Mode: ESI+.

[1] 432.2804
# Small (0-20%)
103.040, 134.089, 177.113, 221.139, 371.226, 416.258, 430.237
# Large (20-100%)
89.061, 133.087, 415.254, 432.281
Tentatively Nonaethylene glycol, OCCOCCOCCOCCOCCOCCOCCOCCOCCO (C18H38O10, [M+NH4]+). This ion alone may not settle the call. Estimated probability 0.56. RT = 158 s.
Assigned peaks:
  m/z 177.113 C11H15NO+•
  m/z 415.254 C18H39O10+ loss of NH3
  m/z 432.281 precursor

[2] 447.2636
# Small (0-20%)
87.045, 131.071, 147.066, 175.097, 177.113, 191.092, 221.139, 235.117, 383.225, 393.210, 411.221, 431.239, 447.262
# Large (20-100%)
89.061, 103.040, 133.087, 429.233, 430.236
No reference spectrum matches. No confident formula. Fragments with one fitting formula: 103.040 C4H7O3+. RT = 158 s

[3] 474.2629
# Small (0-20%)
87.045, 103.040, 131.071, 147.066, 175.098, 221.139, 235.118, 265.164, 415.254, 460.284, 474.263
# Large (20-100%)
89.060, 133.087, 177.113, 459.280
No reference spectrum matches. No confident formula. Fragments with one fitting formula: 103.040 C4H7O3+, 89.060 C4H9O2+, 87.045 C4H7O2+. RT = 163 s

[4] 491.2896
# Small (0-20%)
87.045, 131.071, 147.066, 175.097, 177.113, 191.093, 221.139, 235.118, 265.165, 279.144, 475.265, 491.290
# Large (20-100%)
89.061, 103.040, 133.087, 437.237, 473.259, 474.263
Best ion formula, uncertain: C28H44O5P+. This spectrum alone may not be enough to confirm it. RT = 164 s

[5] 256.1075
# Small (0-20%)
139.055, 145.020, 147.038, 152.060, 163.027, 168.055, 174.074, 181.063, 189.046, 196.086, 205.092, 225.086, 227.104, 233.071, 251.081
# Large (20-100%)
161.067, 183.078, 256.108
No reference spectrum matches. No confident formula. Mass differences fit C2H4O2 to 196.086. RT = 164 s

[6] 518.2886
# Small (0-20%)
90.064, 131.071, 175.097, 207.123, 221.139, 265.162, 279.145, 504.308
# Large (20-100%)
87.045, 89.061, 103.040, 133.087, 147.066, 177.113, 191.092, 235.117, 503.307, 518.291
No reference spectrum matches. No confident formula. Fragments with one fitting formula: 131.071 C6H11O3+, 103.040 C4H7O3+, 87.045 C4H7O2+. RT = 171 s

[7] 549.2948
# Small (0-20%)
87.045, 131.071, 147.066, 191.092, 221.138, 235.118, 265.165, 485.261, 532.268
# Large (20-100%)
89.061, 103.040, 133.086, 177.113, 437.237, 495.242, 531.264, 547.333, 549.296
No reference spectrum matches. No confident formula. Fragments with one fitting formula: 103.040 C4H7O3+, 87.045 C4H7O2+. RT = 172 s

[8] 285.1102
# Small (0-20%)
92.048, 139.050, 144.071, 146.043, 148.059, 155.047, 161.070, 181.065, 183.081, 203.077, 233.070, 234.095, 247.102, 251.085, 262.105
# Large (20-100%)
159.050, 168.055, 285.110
Best ion formula, uncertain: C15H18NaO4+. A better scan would help confirm this. RT = 172 s

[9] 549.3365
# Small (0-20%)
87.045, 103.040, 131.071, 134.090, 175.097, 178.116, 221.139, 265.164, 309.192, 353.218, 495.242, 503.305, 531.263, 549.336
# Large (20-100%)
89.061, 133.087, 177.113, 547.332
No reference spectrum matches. No confident formula. Fragments with one fitting formula: 103.040 C4H7O3+, 87.045 C4H7O2+. RT = 173 s

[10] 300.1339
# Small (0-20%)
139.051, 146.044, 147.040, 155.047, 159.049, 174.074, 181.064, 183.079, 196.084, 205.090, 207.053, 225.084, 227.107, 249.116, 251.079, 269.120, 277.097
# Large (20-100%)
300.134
Best ion formula, uncertain: C11H19ClN7O+. A better scan would help confirm this. RT = 174 s

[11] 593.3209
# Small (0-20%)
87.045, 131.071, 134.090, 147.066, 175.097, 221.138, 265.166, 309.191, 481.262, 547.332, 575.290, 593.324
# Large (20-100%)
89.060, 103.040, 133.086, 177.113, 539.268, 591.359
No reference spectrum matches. No confident formula. Fragments with one fitting formula: 103.040 C4H7O3+, 89.060 C4H9O2+. RT = 177 s

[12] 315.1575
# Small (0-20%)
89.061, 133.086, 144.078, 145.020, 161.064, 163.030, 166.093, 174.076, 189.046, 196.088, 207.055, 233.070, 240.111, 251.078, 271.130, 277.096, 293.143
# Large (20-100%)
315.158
Best ion formula, uncertain: C19H23O4+. A better scan would help confirm this. RT = 178 s

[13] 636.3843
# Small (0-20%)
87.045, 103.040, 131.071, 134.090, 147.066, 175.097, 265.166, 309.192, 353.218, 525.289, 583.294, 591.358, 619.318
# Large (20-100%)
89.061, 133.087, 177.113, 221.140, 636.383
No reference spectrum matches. No confident formula. Fragments with one fitting formula: 89.061 C4H9O2+, 87.045 C4H7O2+. RT = 182 s

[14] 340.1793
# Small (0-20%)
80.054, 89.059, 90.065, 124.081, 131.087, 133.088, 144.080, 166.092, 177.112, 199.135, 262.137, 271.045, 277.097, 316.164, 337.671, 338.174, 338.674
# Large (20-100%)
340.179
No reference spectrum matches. No confident formula. Fragments with one fitting formula: 144.080 C10H10N+, 89.059 C4H9O2+. RT = 183 s

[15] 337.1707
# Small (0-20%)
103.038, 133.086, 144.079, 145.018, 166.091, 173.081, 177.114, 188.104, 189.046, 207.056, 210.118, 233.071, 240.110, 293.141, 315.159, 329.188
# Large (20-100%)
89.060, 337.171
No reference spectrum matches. No confident formula. Fragments with one fitting formula: 103.038 C4H7O3+, 89.060 C4H9O2+. RT = 183 s

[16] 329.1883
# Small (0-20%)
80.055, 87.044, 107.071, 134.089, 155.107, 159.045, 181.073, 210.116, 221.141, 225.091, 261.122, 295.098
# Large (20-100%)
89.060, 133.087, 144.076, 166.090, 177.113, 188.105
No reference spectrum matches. No confident formula. Fragments with one fitting formula: 144.076 C5H10N3O2+, 89.060 C4H9O2+, 87.044 C4H7O2+. RT = 184 s

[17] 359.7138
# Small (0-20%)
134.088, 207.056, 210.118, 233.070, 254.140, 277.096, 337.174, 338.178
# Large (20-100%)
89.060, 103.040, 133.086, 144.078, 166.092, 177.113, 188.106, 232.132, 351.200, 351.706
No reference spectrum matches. No confident formula. Fragments with one fitting formula: 103.040 C4H7O3+, 89.060 C4H9O2+. RT = 187 s

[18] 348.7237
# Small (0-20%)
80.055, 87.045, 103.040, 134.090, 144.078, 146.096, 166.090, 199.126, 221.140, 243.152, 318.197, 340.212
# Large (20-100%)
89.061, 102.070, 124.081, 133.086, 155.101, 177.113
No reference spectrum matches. No confident formula. Fragments with one fitting formula: 146.096 C10H12N+, 87.045 C4H7O2+. RT = 187 s

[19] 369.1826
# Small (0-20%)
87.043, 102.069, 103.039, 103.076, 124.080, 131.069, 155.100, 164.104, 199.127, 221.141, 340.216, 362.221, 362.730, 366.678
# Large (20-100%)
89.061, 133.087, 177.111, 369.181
Best ion formula, uncertain: C21H25N2O4+. A better scan would help confirm this. RT = 188 s

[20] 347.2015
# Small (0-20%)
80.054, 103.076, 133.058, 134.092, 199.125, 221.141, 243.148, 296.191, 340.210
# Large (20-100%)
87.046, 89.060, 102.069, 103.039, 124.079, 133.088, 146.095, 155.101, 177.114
Probably not a sample metabolite as such: magnesium adduct ion, MgC18H31N2OS+. Estimated probability 0.64. RT = 188 s

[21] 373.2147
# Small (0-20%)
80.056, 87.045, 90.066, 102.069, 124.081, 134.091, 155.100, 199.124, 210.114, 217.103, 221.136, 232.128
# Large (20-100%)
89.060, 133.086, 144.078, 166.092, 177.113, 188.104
Probably not a sample metabolite as such: magnesium adduct ion, MgC11H33N4O8+. Estimated probability 0.58. RT = 190 s

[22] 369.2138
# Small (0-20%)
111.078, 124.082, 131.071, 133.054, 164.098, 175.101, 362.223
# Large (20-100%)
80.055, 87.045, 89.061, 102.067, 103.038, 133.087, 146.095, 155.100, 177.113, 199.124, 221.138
Probably not a sample metabolite as such: magnesium adduct ion, MgC15H36NO5Cl+. Estimated probability 0.52. RT = 191 s

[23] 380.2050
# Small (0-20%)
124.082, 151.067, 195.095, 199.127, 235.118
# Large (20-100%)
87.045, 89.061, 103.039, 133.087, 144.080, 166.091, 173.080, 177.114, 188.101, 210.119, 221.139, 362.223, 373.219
Probably not a sample metabolite as such: magnesium adduct ion, MgC17H30N3O5+. Estimated probability 0.62. RT = 191 s

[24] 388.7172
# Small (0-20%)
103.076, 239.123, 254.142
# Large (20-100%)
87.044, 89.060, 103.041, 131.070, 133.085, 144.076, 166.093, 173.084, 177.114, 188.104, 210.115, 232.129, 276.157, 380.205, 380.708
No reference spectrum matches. No confident formula. Fragments with one fitting formula: 144.076 C5H10N3O2+, 89.060 C4H9O2+, 87.044 C4H7O2+. RT = 191 s

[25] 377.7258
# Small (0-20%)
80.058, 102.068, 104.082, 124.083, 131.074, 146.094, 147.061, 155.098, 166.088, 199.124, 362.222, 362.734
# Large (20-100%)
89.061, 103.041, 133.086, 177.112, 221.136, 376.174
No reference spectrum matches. No confident formula. Fragments with one fitting formula: 104.082 C3H10N3O+. RT = 192 s

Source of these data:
Organism: Homo sapiens
MS platform: maXis impact HD
Extract: 90% ethanol-water
Material: stool (fecal swab)
Method: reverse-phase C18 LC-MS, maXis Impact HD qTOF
Data set: American Gut Phase 1 - Metabolomics
Repository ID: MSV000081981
